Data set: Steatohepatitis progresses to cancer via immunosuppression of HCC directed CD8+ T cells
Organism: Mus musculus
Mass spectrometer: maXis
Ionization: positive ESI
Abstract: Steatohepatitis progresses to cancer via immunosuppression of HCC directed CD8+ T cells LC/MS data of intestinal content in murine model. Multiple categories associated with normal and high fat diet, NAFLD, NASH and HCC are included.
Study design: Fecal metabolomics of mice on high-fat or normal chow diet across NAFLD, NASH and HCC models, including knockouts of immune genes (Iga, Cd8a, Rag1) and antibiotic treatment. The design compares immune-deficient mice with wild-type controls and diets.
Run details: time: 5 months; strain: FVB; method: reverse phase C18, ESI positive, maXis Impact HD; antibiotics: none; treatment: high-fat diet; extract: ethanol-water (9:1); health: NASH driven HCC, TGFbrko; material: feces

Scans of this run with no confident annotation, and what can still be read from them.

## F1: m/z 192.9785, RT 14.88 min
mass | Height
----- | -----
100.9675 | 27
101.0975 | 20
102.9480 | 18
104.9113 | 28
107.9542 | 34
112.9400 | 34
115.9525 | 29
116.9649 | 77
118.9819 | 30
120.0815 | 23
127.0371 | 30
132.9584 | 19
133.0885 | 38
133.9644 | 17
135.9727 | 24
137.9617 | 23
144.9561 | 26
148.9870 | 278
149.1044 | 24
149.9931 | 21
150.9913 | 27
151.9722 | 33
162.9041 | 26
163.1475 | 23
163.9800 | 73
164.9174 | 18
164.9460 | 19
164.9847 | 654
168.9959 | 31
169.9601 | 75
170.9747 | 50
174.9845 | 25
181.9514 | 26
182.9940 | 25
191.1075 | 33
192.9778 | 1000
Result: Likely inorganic or metal-containing ion. Confidence 0.65.

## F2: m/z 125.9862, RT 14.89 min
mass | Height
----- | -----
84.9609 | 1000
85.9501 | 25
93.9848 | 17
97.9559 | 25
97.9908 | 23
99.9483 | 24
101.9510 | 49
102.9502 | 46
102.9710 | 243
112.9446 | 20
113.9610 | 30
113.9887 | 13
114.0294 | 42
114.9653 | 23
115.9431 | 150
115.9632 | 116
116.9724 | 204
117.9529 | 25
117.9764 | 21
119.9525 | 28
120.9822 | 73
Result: Likely inorganic or metal-containing ion. Confidence 0.80.

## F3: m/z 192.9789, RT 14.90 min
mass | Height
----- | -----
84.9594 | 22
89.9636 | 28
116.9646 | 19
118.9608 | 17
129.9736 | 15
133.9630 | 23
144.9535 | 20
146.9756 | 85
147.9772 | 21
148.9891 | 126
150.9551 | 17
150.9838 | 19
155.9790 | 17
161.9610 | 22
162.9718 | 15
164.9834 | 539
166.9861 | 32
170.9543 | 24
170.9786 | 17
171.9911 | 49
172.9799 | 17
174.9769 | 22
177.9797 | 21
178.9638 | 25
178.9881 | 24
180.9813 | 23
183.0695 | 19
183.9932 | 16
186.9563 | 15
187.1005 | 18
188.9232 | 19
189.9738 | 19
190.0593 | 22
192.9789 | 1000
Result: Likely inorganic or metal-containing ion. Confidence 0.65.

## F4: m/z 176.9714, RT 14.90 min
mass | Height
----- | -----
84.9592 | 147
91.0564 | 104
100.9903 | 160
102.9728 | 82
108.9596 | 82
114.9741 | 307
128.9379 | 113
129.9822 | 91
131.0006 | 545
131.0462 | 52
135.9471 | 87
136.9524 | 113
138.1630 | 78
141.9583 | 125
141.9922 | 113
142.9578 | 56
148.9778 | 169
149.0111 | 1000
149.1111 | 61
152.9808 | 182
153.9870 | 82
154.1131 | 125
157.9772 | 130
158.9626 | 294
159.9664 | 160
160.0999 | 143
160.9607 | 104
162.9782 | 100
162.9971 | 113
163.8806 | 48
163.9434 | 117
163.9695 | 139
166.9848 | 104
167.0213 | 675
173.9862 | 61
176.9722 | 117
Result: Precursor loses H2O to 158.9626, CO to 148.9778. Tentative composition CH7O6P2+. This scan alone may not settle the call. Some main peaks are unassigned, so the spectrum may be mixed.

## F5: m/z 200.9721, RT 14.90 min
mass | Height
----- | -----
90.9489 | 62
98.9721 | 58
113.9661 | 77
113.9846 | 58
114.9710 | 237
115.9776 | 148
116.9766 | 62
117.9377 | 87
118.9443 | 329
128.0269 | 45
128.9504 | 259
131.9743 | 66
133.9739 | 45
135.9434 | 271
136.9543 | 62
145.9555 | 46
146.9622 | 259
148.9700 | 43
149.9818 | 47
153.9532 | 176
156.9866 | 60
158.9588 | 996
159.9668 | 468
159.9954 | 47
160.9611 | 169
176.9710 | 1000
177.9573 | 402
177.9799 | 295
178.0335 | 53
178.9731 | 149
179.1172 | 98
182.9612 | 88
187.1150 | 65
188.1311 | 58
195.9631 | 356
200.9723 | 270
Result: Likely inorganic or metal-containing ion. Confidence 0.80.

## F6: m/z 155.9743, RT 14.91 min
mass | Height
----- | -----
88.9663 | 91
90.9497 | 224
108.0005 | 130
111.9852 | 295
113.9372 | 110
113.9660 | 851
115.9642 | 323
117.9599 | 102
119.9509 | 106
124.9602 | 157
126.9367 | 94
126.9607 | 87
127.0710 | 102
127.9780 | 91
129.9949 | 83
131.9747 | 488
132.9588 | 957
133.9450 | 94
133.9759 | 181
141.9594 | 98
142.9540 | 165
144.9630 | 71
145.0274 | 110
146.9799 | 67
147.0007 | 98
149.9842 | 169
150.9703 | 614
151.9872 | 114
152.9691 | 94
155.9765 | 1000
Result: Likely inorganic or metal-containing ion. Confidence 0.80.

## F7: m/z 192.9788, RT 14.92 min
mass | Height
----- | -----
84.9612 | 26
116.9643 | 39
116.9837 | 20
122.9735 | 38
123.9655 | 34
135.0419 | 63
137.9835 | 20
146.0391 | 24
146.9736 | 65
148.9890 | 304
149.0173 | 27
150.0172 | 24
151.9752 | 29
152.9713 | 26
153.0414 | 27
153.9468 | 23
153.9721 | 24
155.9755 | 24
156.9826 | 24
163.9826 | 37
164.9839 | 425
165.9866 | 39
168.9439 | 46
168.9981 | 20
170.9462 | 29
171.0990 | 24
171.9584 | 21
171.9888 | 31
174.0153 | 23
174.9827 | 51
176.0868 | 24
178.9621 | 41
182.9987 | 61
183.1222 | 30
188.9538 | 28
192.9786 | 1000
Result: Likely inorganic or metal-containing ion. Confidence 0.65.

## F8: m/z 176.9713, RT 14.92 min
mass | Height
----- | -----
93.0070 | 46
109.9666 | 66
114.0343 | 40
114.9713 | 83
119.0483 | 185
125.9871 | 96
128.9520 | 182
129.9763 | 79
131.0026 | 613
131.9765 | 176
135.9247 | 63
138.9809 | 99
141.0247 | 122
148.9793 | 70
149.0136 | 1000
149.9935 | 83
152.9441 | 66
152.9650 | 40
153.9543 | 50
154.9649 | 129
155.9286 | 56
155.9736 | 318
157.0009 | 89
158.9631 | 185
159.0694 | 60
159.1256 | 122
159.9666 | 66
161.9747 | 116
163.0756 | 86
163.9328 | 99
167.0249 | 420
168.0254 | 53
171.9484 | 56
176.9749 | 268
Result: Tentative composition CH7O6P2+. Some main peaks are unassigned, so the spectrum may be mixed.

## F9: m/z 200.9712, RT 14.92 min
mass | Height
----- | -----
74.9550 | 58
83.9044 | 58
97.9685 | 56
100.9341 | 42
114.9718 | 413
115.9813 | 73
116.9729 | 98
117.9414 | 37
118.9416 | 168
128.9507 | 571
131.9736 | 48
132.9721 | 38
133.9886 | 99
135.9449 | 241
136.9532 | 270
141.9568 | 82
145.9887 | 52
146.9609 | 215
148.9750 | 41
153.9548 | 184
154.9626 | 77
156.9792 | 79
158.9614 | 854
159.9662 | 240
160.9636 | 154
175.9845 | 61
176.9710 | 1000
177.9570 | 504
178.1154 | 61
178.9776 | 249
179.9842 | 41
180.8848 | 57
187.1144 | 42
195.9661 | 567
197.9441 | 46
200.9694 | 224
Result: Likely inorganic or metal-containing ion. Confidence 0.80.

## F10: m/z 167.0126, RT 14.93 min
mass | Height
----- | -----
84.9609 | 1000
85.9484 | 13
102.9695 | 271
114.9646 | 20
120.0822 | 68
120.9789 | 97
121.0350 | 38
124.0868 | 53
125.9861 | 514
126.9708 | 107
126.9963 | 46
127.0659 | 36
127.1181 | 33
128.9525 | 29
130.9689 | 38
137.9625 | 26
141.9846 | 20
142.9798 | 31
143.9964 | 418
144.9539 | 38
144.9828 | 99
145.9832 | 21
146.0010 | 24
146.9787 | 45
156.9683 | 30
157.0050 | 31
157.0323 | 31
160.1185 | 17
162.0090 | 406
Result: Likely inorganic or metal-containing ion. Confidence 0.80.

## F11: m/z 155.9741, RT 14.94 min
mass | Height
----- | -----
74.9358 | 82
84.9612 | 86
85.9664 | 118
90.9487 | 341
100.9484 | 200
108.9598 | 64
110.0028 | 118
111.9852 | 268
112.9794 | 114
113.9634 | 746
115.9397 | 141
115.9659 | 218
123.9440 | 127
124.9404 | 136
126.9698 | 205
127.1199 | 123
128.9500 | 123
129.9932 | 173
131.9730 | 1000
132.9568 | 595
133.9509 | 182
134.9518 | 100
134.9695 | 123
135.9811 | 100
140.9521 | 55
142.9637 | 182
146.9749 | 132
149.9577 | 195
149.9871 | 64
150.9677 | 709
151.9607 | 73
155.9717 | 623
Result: Probably not a sample metabolite as such: iron adduct ion, FeC4H6NO2+. This scan alone may not settle the call. Confidence 0.95.

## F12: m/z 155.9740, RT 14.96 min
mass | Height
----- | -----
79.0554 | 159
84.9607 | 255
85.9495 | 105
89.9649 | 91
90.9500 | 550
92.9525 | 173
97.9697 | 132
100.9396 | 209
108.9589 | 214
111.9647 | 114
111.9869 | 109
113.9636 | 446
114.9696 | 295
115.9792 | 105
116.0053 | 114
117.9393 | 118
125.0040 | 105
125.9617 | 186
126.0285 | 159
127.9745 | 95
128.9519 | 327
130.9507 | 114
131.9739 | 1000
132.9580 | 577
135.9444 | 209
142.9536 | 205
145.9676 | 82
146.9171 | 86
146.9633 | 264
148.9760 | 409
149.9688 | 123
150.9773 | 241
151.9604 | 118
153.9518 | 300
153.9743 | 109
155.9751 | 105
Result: Likely inorganic or metal-containing ion. Confidence 0.65.

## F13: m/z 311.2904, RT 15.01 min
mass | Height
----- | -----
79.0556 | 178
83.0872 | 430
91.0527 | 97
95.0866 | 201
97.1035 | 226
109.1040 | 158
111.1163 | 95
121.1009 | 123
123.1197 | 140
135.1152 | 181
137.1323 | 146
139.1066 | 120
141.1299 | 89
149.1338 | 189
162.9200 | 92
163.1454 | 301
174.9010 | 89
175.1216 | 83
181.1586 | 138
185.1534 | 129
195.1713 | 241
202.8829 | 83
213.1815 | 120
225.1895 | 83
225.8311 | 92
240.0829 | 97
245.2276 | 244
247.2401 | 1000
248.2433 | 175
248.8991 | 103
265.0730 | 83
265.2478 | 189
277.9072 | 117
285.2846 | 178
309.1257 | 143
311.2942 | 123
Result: By mass alone: 111.1163 C8H15+.

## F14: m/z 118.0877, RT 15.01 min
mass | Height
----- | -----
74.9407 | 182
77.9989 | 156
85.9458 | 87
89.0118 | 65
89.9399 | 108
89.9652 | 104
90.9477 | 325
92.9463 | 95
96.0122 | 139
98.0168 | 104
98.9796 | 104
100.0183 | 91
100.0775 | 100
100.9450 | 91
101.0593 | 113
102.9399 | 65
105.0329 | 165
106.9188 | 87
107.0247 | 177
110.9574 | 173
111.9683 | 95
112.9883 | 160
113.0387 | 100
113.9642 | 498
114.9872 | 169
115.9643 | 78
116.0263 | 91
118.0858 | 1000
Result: Precursor loses H2O to 100.0775.
